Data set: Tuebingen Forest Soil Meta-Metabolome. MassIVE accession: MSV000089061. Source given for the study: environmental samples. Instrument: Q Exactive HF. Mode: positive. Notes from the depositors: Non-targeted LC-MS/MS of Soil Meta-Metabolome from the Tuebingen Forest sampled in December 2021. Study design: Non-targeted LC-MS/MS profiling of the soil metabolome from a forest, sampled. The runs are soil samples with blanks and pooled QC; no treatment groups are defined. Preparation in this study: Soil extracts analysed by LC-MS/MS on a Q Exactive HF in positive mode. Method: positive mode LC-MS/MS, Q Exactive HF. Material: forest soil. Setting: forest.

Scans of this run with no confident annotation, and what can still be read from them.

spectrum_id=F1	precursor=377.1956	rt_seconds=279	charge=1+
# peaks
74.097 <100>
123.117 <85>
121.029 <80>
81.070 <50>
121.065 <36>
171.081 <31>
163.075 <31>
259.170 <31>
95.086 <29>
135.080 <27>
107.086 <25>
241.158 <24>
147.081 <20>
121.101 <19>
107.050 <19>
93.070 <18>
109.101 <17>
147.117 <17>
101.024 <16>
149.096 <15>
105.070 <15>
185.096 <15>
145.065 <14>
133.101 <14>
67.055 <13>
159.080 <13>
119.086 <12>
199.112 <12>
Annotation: Ion formula probably C21H29O6+. (p = 0.84).
Peaks: 67.055 C5H7+; 81.070 C6H9+; 93.070 C7H9+; 95.086 C7H11+; 101.024 C4H5O3+; 105.070 C8H9+; 107.050 C7H7O+; 107.086 C8H11+; 109.101 C8H13+; 119.086 C9H11+; 121.029 C7H5O2+; 121.065 C8H9O+; 135.080 C9H11O+; 145.065 C10H9O+; 149.096 C10H13O+; 159.080 C11H11O+; 163.075 C10H11O2+; 171.081 C12H11O+; 185.096 C13H13O+; 199.112 C14H15O+; 241.158 C17H21O+; 259.170 C17H23O2+

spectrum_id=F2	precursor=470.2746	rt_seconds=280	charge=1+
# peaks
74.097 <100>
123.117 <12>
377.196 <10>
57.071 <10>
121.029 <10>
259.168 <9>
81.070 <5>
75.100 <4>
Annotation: Formula candidates: C24H40NO8+ (77% of fragment height). Assuming C24H40NO8+: main product ions: 377.196 C21H29O6+, 121.029 C7H5O2+, 81.070 C6H9+, 57.071 C4H9+. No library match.

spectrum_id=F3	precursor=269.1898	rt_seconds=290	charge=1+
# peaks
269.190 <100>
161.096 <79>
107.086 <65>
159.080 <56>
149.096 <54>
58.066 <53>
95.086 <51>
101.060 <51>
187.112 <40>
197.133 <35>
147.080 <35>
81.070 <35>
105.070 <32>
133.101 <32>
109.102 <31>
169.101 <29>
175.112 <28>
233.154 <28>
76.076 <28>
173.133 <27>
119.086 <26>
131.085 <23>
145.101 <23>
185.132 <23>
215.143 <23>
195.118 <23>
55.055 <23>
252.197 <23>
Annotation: Ion formula probably C19H25O+. (p = 0.81).
Peaks: 55.055 C4H7+; 81.070 C6H9+; 95.086 C7H11+; 105.070 C8H9+; 107.086 C8H11+; 109.102 C8H13+; 119.086 C9H11+; 149.096 C10H13O+; 159.080 C11H11O+; 161.096 C11H13O+; 169.101 C13H13+; 175.112 C12H15O+ (C7H10 lost); 185.132 C14H17+ (C5H8O lost); 187.112 C13H15O+ (C6H10 lost); 195.118 C15H15+ (C4H10O lost); 197.133 C15H17+ (C4H8O lost); 215.143 C15H19O+ (C4H6 lost); 269.190 precursor

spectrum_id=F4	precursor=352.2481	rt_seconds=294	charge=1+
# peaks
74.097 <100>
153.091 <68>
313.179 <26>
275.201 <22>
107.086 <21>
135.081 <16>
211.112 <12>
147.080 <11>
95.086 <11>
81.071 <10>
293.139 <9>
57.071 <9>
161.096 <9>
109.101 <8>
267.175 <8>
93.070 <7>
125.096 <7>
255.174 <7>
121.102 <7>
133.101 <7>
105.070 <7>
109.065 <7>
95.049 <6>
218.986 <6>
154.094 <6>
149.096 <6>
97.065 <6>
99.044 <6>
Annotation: Ion formula probably C20H34NO4+. (p = 0.84).
Peaks: 57.071 C4H9+; 81.071 C6H9+; 93.070 C7H9+; 95.049 C6H7O+; 95.086 C7H11+; 97.065 C6H9O+; 99.044 C5H7O2+; 105.070 C8H9+; 107.086 C8H11+; 109.065 C7H9O+; 109.101 C8H13+; 125.096 C8H13O+; 135.081 C9H11O+; 149.096 C10H13O+; 153.091 C9H13O2+; 161.096 C11H13O+; 255.174 C18H23O+ (C2H11NO3 lost); 267.175 C19H23O+ (CH11NO3 lost); 275.201 C18H27O2+ (C2H7NO2 lost)

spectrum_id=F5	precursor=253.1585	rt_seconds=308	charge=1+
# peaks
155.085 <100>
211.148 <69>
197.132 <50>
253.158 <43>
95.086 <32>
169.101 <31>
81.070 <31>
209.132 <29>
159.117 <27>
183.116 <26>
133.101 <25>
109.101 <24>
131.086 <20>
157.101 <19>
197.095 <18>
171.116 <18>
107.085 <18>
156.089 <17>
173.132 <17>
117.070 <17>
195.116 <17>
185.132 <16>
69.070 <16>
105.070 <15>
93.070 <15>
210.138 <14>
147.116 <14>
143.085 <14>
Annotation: Ion formula probably C18H21O+. (p = 0.63).
Peaks: 69.070 C5H9+; 81.070 C6H9+; 93.070 C7H9+; 95.086 C7H11+; 105.070 C8H9+; 107.085 C8H11+; 109.101 C8H13+; 117.070 C9H9+; 143.085 C11H11+; 155.085 C12H11+ (C6H10O lost); 169.101 C13H13+ (C5H8O lost); 183.116 C14H15+ (C4H6O lost); 185.132 C14H17+ (C4H4O lost); 195.116 C15H15+ (C3H6O lost); 197.132 C15H17+ (C3H4O lost); 209.132 C16H17+ (C2H4O lost); 211.148 C16H19+ (C2H2O lost); 253.158 precursor

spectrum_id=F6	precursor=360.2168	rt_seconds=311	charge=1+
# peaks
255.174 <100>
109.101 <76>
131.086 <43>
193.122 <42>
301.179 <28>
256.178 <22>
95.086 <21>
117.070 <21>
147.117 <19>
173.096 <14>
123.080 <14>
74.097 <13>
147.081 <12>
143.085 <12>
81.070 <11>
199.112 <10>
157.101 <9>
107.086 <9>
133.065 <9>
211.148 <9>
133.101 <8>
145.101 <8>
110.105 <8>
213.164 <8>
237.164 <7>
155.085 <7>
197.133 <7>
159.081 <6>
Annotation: C21H30NO4+; most likely C21H26O4 as [M+NH4]+. No structure assigned. (p = 0.81).
Peaks: 81.070 C6H9+; 95.086 C7H11+; 107.086 C8H11+; 109.101 C8H13+; 117.070 C9H9+; 123.080 C8H11O+; 133.065 C9H9O+; 143.085 C11H11+; 155.085 C12H11+; 159.081 C11H11O+; 173.096 C12H13O+; 193.122 C12H17O2+; 197.133 C15H17+; 199.112 C14H15O+; 211.148 C16H19+; 213.164 C16H21+; 237.164 C18H21+; 255.174 C18H23O+

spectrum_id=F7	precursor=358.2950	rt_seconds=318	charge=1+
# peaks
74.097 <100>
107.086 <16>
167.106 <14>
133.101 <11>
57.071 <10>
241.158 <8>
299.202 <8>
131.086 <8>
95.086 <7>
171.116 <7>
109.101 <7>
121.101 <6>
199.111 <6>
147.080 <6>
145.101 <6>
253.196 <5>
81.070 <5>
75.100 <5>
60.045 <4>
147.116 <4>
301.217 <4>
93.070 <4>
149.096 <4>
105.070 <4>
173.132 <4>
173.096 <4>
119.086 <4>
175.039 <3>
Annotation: Ion formula probably C20H40NO4+. (p = 0.84).
Peaks: 57.071 C4H9+; 60.045 C2H6NO+; 74.097 C4H12N+; 81.070 C6H9+; 95.086 C7H11+; 107.086 C8H11+; 109.101 C8H13+; 167.106 C10H15O2+

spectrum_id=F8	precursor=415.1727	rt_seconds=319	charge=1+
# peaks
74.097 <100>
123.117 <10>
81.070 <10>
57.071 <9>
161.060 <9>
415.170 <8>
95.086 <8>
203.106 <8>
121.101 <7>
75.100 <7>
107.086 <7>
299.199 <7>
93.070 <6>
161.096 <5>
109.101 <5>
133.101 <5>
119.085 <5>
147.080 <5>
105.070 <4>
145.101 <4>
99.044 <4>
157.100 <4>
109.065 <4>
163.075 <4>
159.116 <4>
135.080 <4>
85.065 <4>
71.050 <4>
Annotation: Ion formula probably C21H28NaO7+. Another ion of the same compound would help confirm this. Some main peaks are unassigned, so the spectrum may be mixed.

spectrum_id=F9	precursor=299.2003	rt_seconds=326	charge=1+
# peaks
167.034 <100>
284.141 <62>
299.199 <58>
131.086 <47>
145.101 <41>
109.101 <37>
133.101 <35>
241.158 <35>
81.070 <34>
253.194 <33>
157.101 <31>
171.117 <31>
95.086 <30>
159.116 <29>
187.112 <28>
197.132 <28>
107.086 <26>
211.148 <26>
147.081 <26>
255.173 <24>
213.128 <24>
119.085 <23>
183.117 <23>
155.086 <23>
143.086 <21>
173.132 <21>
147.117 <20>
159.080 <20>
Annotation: Composition C20H27O2+; not identified further. (p = 1.00).
Peaks: 81.070 C6H9+; 95.086 C7H11+; 107.086 C8H11+; 109.101 C8H13+; 119.085 C9H11+; 143.086 C11H11+; 155.086 C12H11+; 159.080 C11H11O+; 183.117 C14H15+; 187.112 C13H15O+; 197.132 C15H17+; 211.148 C16H19+ (C4H8O2 lost); 213.128 C15H17O+ (C5H10O lost); 299.199 precursor

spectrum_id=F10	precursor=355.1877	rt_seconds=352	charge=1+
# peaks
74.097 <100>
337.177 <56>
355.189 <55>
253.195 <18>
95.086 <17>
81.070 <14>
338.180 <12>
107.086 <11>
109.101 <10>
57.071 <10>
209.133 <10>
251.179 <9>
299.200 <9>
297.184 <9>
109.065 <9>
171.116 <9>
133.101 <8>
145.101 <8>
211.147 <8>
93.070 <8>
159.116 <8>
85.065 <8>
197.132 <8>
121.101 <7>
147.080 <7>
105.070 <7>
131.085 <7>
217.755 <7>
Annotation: C20H28NaO4+; most likely C20H28O4 as [M+Na]+. No structure assigned. (p = 0.96).
Peaks: 57.071 C4H9+; 81.070 C6H9+; 85.065 C5H9O+; 93.070 C7H9+; 95.086 C7H11+; 105.070 C8H9+; 107.086 C8H11+; 109.065 C7H9O+; 109.101 C8H13+; 197.132 C15H17+; 209.133 C16H17+; 253.195 C19H25+; 297.184 C18H26NaO2+ (C2H2O2 lost); 337.177 C20H26NaO3+ (H2O lost); 355.189 precursor

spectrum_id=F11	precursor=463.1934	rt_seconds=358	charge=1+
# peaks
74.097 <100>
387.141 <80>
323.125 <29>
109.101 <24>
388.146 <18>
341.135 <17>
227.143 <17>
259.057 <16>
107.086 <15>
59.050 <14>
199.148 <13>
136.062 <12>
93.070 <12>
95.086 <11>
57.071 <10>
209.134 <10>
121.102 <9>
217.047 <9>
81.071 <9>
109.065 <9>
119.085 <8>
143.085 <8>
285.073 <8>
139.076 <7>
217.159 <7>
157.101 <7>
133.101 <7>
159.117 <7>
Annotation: Fragments with one fitting formula: 143.085 C11H11+, 139.076 C8H11O2+, 136.062 C5H6N5+, 109.101 C8H13+, 109.065 C7H9O+, 107.086 C8H11+, 95.086 C7H11+, 93.070 C7H9+, 74.097 C4H12N+. Formula candidates: C20H27N6O7+ (80% of fragment height). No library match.

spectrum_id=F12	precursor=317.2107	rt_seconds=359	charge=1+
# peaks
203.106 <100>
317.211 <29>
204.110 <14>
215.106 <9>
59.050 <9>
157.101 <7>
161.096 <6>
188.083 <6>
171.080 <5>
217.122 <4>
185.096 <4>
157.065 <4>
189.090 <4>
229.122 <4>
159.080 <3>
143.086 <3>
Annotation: C20H29O3+; most likely C20H28O3 as [M+H]+. No structure assigned. (p = 0.78).
Peaks: 59.050 C3H7O+; 157.065 C11H9O+; 161.096 C11H13O+; 171.080 C12H11O+; 185.096 C13H13O+; 203.106 C13H15O2+; 215.106 C14H15O2+; 217.122 C14H17O2+; 317.211 precursor
Chance of each structure for C20H28O3 [M+H]+: CC(C)(O)c1ccc2c(c1)CCC1C(C)(C(=O)O)CCCC21C 0.23; 15,18-Dihydroxyabieta-8,11,13-trien-7-one, CC(C)(O)c1ccc2c(c1)C(=O)CC1C(C)(CO)CCCC21C 0.14; none of these 0.63

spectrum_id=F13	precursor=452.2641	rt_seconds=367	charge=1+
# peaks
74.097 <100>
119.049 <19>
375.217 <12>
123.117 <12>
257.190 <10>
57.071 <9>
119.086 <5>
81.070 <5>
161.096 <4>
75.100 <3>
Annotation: Ion formula probably C24H38NO7+. Another ion of the same compound would help confirm this. (p = 0.61).
Peaks: 57.071 C4H9+; 74.097 C4H12N+; 81.070 C6H9+; 119.049 C8H7O+; 119.086 C9H11+; 161.096 C11H13O+; 257.190 C18H25O+; 375.217 C22H31O5+ (C2H7NO2 lost)

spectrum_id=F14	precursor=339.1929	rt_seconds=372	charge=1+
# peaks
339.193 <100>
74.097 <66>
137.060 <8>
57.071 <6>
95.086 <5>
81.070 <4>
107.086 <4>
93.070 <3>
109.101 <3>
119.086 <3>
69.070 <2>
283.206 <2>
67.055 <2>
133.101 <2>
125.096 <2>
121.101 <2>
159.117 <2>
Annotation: Ion formula probably C20H28NaO3+.

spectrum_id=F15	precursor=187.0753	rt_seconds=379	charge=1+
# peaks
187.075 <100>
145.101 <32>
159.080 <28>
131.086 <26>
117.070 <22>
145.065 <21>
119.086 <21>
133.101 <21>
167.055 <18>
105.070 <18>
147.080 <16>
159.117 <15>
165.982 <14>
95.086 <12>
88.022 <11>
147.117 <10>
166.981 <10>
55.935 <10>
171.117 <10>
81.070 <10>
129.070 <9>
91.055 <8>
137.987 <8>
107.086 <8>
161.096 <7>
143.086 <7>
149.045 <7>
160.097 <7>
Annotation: C12H11O2+; most likely C12H10O2 as [M+H]+. No structure assigned.

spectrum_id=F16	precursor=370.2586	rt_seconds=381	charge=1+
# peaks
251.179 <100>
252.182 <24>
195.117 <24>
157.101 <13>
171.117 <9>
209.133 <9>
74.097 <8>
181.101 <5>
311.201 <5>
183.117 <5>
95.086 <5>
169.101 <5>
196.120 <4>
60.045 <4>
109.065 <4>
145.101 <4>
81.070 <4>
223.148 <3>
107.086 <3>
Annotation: Ion formula probably C20H36NO5+. (p = 0.83).
Peaks: 60.045 C2H6NO+; 74.097 C4H12N+; 95.086 C7H11+; 169.101 C13H13+; 181.101 C14H13+; 183.117 C14H15+; 195.117 C15H15+; 251.179 C19H23+

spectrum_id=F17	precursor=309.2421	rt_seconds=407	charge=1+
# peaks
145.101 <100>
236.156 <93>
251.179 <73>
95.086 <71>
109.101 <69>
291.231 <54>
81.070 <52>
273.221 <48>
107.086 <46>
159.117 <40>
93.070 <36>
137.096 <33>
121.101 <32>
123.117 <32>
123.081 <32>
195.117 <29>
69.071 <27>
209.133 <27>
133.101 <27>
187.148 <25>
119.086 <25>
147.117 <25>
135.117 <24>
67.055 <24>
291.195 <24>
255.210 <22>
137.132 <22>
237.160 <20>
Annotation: C19H33O3+; most likely C19H32O3 as [M+H]+. No structure assigned. (p = 0.84).
Peaks: 67.055 C5H7+; 69.071 C5H9+; 81.070 C6H9+; 93.070 C7H9+; 95.086 C7H11+; 107.086 C8H11+; 109.101 C8H13+; 119.086 C9H11+; 123.081 C8H11O+; 137.096 C9H13O+; 137.132 C10H17+; 255.210 C19H27+ (3 H2O lost)

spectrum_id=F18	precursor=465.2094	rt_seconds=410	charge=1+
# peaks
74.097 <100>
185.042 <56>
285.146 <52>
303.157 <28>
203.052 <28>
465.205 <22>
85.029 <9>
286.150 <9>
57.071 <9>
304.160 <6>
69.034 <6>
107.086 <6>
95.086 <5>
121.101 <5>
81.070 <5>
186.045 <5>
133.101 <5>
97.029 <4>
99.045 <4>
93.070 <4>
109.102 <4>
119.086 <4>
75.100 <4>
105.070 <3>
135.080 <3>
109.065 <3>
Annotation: Ion formula probably C22H34NaO9+. Another ion of the same compound would help confirm this. (p = 0.53).
Peaks: 57.071 C4H9+; 69.034 C4H5O+; 81.070 C6H9+; 85.029 C4H5O2+; 95.086 C7H11+; 97.029 C5H5O2+; 99.045 C5H7O2+; 107.086 C8H11+; 185.042 C6H10NaO5+; 203.052 C6H12NaO6+; 285.146 C16H22NaO3+; 303.157 C16H24NaO4+; 465.205 precursor

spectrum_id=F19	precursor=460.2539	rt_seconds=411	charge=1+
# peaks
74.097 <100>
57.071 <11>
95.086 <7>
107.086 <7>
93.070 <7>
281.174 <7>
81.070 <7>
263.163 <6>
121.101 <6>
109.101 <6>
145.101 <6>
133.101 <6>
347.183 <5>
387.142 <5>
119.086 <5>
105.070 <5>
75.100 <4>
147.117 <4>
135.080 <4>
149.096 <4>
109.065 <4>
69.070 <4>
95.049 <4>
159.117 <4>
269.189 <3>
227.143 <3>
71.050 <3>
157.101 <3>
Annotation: Ion formula probably C22H38NO9+. (p = 0.58).
Peaks: 57.071 C4H9+; 81.070 C6H9+; 93.070 C7H9+; 95.086 C7H11+; 105.070 C8H9+; 107.086 C8H11+; 109.101 C8H13+; 119.086 C9H11+
